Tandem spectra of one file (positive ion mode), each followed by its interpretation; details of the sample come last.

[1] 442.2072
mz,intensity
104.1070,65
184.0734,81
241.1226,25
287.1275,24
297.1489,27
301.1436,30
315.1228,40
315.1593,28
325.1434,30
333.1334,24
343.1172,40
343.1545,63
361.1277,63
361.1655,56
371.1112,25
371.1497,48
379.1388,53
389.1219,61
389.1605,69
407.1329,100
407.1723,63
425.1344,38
Low-mass fragments fit 104.1070 C5H14NO+. Elutes at 4.8 min.

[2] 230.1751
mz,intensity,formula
84.0809,2,
95.0855,2,
112.1121,29,C7H14N+
130.1227,34,C7H16NO+
167.1066,2,
174.1125,100,C8H16NO3+
177.0909,2,
195.1016,3,
213.1121,4,
230.1748,36,precursor
Likely Icaridin, CCC(C)OC(=O)N1CCCCC1CCO (C12H23NO3, [M+H]+). (p = 0.81). Elutes at 4.7 min.
Ranked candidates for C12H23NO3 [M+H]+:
- Icaridin, CCC(C)OC(=O)N1CCCCC1CCO: 81%
- other: 19%

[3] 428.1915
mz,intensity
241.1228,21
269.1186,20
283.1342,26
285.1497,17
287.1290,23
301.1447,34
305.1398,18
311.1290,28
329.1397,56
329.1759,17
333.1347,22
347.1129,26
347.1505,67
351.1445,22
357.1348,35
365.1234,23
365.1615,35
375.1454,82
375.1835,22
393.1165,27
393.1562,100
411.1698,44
Ion C20H30NO9+, likely [M+NH4]+ of C20H26O9; structure open. Elutes at 4.9 min.

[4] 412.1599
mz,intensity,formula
229.1225,24,C15H17O2+
241.1223,22,C16H17O2+
257.1172,22,C16H17O3+
267.1379,22,C18H19O2+
271.1322,23,C17H19O3+
285.1127,27,C17H17O4+
285.1487,27,C18H21O3+
287.1281,22,C17H19O4+
303.1229,27,C17H19O5+
313.1071,30,C18H17O5+
313.1439,49,
331.1178,55,C18H19O6+
331.1544,54,
341.1390,33,
349.1287,44,C18H21O7+
349.1654,31,
359.1119,50,C19H19O7+
359.1499,76,
377.1229,92,C19H21O8+
377.1605,100,
395.1335,69,C19H23O9+
395.1724,48,
Ion C19H26NO9+, likely [M+NH4]+ of C19H22O9; structure open. (p = 0.90). Elutes at 4.6 min.

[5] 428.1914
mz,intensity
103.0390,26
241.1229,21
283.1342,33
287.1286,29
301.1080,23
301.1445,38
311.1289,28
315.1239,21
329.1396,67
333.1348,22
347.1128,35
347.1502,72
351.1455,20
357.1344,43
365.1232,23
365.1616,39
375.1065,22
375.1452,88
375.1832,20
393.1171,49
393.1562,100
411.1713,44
Ion C20H30NO9+, likely [M+NH4]+ of C20H26O9; structure open. Elutes at 4.7 min.

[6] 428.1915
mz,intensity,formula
227.1074,24,C15H15O2+
229.1224,25,C15H17O2+
257.1179,27,
283.1332,33,C18H19O3+
287.1281,27,C17H19O4+
301.1072,42,C17H17O5+
301.1440,38,C18H21O4+
311.1281,32,C19H19O4+
319.1179,30,C17H19O6+
329.1020,47,C18H17O6+
329.1391,74,C19H21O5+
347.1124,72,C18H19O7+
347.1495,64,C19H23O6+
357.1337,46,C20H21O6+
365.1235,52,C18H21O8+
365.1613,26,
375.1065,71,
375.1448,92,C20H23O7+
393.1176,100,
393.1559,94,
411.1290,50,
411.1694,34,
Ion C20H30NO9+, likely [M+NH4]+ of C20H26O9; structure open. (p = 0.96). Elutes at 4.1 min.

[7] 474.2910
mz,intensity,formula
87.0442,100,C4H7O2+
89.0598,47,C4H9O2+
95.0491,4,
99.0441,4,
103.0390,38,C4H7O3+
103.0754,6,C5H11O2+
111.0443,3,
117.0546,67,C5H9O3+
127.0754,20,C7H11O2+
131.0703,6,C6H11O3+
133.0859,28,C6H13O3+
147.0654,4,
155.0705,3,
157.0861,7,C8H13O3+
161.0812,7,C7H13O4+
177.1125,5,C8H17O4+
219.1228,3,
375.1443,5,
393.1561,5,
421.1468,6,
439.1625,5,
439.2502,5,
Ion C20H44NO11+, likely [M+NH4]+ of C20H40O11; structure open. A better scan would help confirm this. (p = 0.90). Elutes at 4.8 min.

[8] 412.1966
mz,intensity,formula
229.1225,24,C15H17O2+
241.1220,23,
243.1016,22,
257.1170,23,
271.1327,23,C17H19O3+
285.1123,36,C17H17O4+
285.1489,26,C18H21O3+
287.1281,26,C17H19O4+
303.1231,32,C17H19O5+
313.1070,34,C18H17O5+
313.1439,53,C19H21O4+
331.1175,61,C18H19O6+
331.1543,63,C19H23O5+
341.1390,40,C20H21O5+
349.1281,62,C18H21O7+
349.1663,26,
359.1118,58,
359.1499,81,C20H23O6+
377.1229,100,
377.1606,100,C20H25O7+
395.1333,83,
395.1728,45,
Ion C20H30NO8+, likely [M+NH4]+ of C20H26O8; structure open. (p = 0.95). Elutes at 4.5 min.

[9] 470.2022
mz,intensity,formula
95.0492,26,C6H7O+
283.1331,37,
299.1280,31,
325.1438,43,C20H21O4+
343.1178,37,C19H19O6+
343.1534,39,C20H23O5+
353.1390,45,C21H21O5+
357.1345,27,C20H21O6+
371.1112,37,
371.1496,67,C21H23O6+
389.1218,50,
389.1605,81,C21H25O7+
399.1446,66,C22H23O7+
407.1273,43,
407.1818,26,
417.1146,48,
417.1589,94,
435.1230,56,
435.1740,100,
453.1364,32,
453.1794,30,
453.3441,48,
Ion C22H32NO10+, likely [M+NH4]+ of C22H28O10; structure open. (p = 0.92). Elutes at 4.4 min.

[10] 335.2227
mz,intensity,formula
80.0547,13,
87.0442,12,C4H7O2+
89.0598,100,
102.0676,11,
107.0856,7,C8H11+
119.0858,6,C9H11+
133.0860,58,
171.1165,7,C13H15+
173.0965,8,C12H13O+
177.1124,17,
183.1165,7,C14H15+
187.1116,7,C13H15O+
211.1120,7,
215.1065,6,
225.1279,6,
229.1220,10,
243.1366,8,
253.1224,7,
271.1341,12,
289.1458,11,
299.1292,8,
317.1419,18,
Ion C20H31O4+, likely [M+H]+ of C20H30O4; structure open. (p = 0.77). Elutes at 4.8 min.

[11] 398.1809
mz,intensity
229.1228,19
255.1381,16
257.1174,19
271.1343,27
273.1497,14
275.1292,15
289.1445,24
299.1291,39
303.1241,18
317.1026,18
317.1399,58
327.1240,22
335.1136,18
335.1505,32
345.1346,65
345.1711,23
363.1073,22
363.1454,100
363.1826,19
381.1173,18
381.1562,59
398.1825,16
Ion C19H28NO8+, likely [M+NH4]+ of C19H24O8; structure open. Elutes at 4.6 min.

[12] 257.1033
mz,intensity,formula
93.0698,1,
95.0491,1,
95.0856,1,
105.0700,1,
107.0855,2,
109.0648,1,
119.0855,2,C9H11+
123.0804,1,
133.1012,1,
147.0802,1,
159.0917,1,
165.0909,2,
175.1116,1,
179.0708,1,
179.1061,1,
186.1026,35,C11H12N3+
193.0859,1,
193.1223,2,
214.0975,21,C12H12N3O+
221.1172,2,
239.1277,1,
257.1032,100,precursor
Likely Lumiflavin, Cc1cc2nc3c(O)nc(=O)nc-3n(C)c2cc1C (C13H12N4O2, [M+H]+). Likely class: Pteridines and derivatives. (p = 0.78). Elutes at 4.5 min.
Ranked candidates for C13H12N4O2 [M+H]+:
- Lumiflavin, Cc1cc2nc3c(O)nc(=O)nc-3n(C)c2cc1C: 78%
- other: 22%

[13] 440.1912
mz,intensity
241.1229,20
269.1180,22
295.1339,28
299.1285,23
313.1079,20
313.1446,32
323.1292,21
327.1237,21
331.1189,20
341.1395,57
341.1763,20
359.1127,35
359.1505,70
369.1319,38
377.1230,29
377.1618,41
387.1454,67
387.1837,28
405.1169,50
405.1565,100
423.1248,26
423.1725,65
Ion C21H30NO9+, likely [M+NH4]+ of C21H26O9; structure open. Elutes at 4.6 min.

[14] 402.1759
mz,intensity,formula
89.0598,44,C4H9O2+
103.0754,37,C5H11O2+
133.0859,31,C6H13O3+
215.1070,24,C14H15O2+
257.1174,35,C16H17O3+
261.1131,30,C15H17O4+
275.1288,41,C16H19O4+
285.1131,30,C17H17O4+
303.1237,70,C17H19O5+
307.1187,25,C16H19O6+
321.0978,35,C16H17O7+
321.1345,78,
331.1188,50,C18H19O6+
331.1557,26,
339.1082,24,C16H19O8+
339.1454,35,
349.0921,28,
349.1294,82,C18H21O7+
349.1664,27,
367.1021,37,
367.1403,100,
385.1528,31,
Ion C18H28NO9+, likely [M+NH4]+ of C18H24O9; structure open. (p = 0.99). Elutes at 4.2 min.

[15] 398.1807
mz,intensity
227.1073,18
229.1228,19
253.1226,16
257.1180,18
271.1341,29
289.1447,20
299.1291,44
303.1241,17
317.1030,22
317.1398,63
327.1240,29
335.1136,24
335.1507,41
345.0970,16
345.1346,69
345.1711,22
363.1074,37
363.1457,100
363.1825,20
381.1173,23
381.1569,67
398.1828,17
Ion C19H28NO8+, likely [M+NH4]+ of C19H24O8; structure open. Elutes at 4.4 min.

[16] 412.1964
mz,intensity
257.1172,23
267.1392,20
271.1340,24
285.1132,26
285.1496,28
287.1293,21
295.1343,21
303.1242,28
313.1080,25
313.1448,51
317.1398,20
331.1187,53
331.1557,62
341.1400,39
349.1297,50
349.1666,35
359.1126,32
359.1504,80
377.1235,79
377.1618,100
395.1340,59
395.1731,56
Ion C20H30NO8+, likely [M+NH4]+ of C20H26O8; structure open. Elutes at 4.8 min.

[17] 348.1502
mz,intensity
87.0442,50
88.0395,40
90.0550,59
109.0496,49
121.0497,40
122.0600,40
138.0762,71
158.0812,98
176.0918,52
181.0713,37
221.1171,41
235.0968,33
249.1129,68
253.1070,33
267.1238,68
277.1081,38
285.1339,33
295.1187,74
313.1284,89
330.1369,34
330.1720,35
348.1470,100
Low-mass fragments fit 122.0600 C7H8NO+, 121.0497 C4H9O4+, 109.0496 C3H9O4+, 90.0550 C3H8NO2+, 88.0395 C3H6NO2+, 87.0442 C4H7O2+. Elutes at 4.6 min.

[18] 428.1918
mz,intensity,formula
229.1227,22,C15H17O2+
241.1221,22,
257.1172,24,
273.1125,25,
283.1333,26,C18H19O3+
285.1124,24,C17H17O4+
301.1073,31,C17H17O5+
301.1437,30,C18H21O4+
311.1282,30,C19H19O4+
319.1178,29,C17H19O6+
329.1018,46,C18H17O6+
329.1390,52,C19H21O5+
347.1124,63,C18H19O7+
347.1497,50,C19H23O6+
357.1337,45,C20H21O6+
365.1232,54,C18H21O8+
375.1063,54,
375.1447,78,C20H23O7+
393.1175,100,
393.1560,78,
411.1199,45,
411.1693,25,
Ion C20H30NO9+, likely [M+NH4]+ of C20H26O9; structure open. (p = 0.97). Elutes at 4.0 min.

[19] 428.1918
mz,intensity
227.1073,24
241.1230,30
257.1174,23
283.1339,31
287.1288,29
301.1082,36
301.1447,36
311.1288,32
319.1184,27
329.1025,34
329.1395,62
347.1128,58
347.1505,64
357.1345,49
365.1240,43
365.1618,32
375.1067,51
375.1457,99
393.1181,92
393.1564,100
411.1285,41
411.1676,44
Ion C20H30NO9+, likely [M+NH4]+ of C20H26O9; structure open. Elutes at 4.3 min.

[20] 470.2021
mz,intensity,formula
241.1235,22,
283.1334,29,
311.1282,26,C19H19O4+
325.1440,36,C20H21O4+
327.1600,22,C20H23O4+
343.1172,32,C19H19O6+
343.1542,34,C20H23O5+
353.1384,40,C21H21O5+
357.1329,23,C20H21O6+
371.1491,68,C21H23O6+
375.1448,33,C20H23O7+
389.1221,44,
389.1602,63,C21H25O7+
399.1425,50,
407.1244,36,
407.1717,31,
417.1151,22,
417.1559,92,C22H25O8+
435.1212,40,
435.1726,100,
453.1357,29,
453.1881,31,
Ion C22H32NO10+, likely [M+NH4]+ of C22H28O10; structure open. (p = 0.94). Elutes at 4.6 min.

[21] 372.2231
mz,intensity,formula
87.0441,4,
89.0598,32,C4H9O2+
103.0390,4,
103.0754,2,
117.0547,100,C5H9O3+
133.0860,24,C6H13O3+
161.0811,10,C7H13O4+
177.1123,4,C8H17O4+
210.0949,2,
245.1174,3,
273.1125,4,
291.1230,5,
301.1075,2,
309.1334,3,
319.1180,5,
319.1546,3,
337.1285,9,
337.1653,2,
355.1395,4,
355.1963,9,C15H31O9+
355.2349,2,
372.2203,4,precursor
Likely COC(=O)COCCOCCOCCOCCOCCOCCO (C15H30O9, [M+NH4]+). (p = 0.71). Elutes at 4.1 min.
Ranked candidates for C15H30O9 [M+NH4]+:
- COC(=O)COCCOCCOCCOCCOCCOCCO: 71%
- O=C(O)CCOCCOCCOCCOCCOCCOCCO: 5%
- other: 24%

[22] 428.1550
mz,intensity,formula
241.1227,27,C16H17O2+
269.1174,25,C17H17O3+
273.1123,27,C16H17O4+
283.1331,29,C18H19O3+
287.1278,27,C17H19O4+
301.1073,31,C17H17O5+
301.1437,39,C18H21O4+
311.1280,33,
319.1181,30,C17H19O6+
329.1019,41,C18H17O6+
329.1388,66,
347.1123,73,C18H19O7+
347.1498,70,
357.1337,44,
365.1232,53,C18H21O8+
365.1610,26,
375.1063,58,
375.1447,93,
393.1173,96,C19H21O9+
393.1556,100,
411.1275,49,
411.1667,44,
Ion C19H26NO10+, likely [M+NH4]+ of C19H22O10; structure open. (p = 0.92). Elutes at 4.1 min.

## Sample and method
Source given for the study: environmental samples
Mass spectrometer: Q Exactive
Study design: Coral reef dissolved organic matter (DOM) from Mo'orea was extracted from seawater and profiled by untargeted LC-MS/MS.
Setting: coral reef, Mo'orea
Method: Q Exactive LC-MS/MS, PPL extract
Material: seawater DOM (PPL extract)
Data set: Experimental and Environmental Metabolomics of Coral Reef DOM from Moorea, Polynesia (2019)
